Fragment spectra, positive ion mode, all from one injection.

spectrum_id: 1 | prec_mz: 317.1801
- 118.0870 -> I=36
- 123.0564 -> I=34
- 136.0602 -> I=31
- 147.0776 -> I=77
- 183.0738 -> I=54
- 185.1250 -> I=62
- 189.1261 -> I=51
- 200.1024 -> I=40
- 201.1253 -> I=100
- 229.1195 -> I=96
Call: Best ion formula, uncertain: C13H25N4O5+. This scan alone may not settle the call. Retention time: 1.3 min.

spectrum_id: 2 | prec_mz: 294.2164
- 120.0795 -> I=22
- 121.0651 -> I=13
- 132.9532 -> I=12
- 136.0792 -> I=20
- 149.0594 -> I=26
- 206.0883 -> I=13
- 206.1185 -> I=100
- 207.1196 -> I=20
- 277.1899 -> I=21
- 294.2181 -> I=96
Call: Losses from the precursor: NH3 to 277.1899. Fragments with one fitting formula: 121.0651 C8H9O+. No confident formula. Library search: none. Retention time: 1.2 min.

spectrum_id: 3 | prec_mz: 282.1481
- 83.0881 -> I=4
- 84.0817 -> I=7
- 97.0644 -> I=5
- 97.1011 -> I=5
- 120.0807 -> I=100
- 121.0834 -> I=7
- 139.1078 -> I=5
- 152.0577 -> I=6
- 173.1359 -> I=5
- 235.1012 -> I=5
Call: Best ion formula, uncertain: C18H20NO2+. Confidence 0.59. Retention time: 1.4 min.
Assigned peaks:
84.0817: C5H10N+
97.0644: C6H9O+
97.1011: C7H13+
120.0807: C8H10N+

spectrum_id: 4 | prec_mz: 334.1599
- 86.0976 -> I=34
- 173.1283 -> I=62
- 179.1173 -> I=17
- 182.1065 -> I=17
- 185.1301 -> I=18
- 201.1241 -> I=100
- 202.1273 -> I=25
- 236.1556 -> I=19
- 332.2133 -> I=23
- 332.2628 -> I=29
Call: Fragments with one fitting formula: 173.1283 C8H17N2O2+. No confident formula. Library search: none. Retention time: 1.4 min.

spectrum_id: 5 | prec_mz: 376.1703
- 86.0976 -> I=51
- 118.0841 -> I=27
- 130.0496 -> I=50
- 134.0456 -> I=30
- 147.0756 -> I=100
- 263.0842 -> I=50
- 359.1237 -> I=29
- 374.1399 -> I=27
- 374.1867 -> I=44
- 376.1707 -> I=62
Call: Fragments with one fitting formula: 147.0756 C5H11N2O3+, 130.0496 C5H8NO3+. No confident formula. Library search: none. Retention time: 1.4 min.

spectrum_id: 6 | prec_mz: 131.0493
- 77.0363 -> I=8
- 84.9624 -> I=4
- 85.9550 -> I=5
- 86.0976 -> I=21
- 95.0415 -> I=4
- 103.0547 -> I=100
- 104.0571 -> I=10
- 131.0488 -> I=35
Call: Losses from the precursor: CO to 103.0547. Fragments with one fitting formula: 103.0547 C8H7+. No confident formula. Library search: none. Retention time: 1.2 min.

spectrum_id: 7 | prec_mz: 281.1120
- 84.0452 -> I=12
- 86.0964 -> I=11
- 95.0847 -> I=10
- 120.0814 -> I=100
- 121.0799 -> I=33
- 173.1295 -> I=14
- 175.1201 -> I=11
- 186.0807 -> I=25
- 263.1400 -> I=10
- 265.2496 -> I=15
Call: Best ion formula, uncertain: C13H17N2O5+. This scan alone may not settle the call. Confidence 0.73. Retention time: 1.4 min.
Assigned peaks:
84.0452: C4H6NO+
86.0964: C5H12N+
95.0847: C7H11+
120.0814: C8H10N+
Ranked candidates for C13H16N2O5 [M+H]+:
H-phe-asp-oh, NC(Cc1ccccc1)C(=O)NC(CC(=O)O)C(=O)O, p=0.28
Asp-Phe, NC(CC(=O)O)C(=O)NC(Cc1ccccc1)C(=O)O, p=0.05
none of these, p=0.67

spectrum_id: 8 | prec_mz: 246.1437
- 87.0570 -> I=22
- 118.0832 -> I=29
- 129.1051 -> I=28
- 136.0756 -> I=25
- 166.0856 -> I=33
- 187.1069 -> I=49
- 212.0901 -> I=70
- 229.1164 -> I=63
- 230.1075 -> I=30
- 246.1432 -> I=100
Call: Best ion formula, uncertain: C10H20N3O4+. This scan alone may not settle the call. Retention time: 1.2 min.

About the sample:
Source: Mus musculus
MS platform: maXis
Study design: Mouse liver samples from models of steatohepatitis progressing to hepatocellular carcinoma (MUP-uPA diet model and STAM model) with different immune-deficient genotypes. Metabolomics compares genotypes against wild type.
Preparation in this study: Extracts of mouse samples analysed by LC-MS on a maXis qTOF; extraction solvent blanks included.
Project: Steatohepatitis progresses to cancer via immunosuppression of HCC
Tags: HCC, NAFLD, NASH
Repository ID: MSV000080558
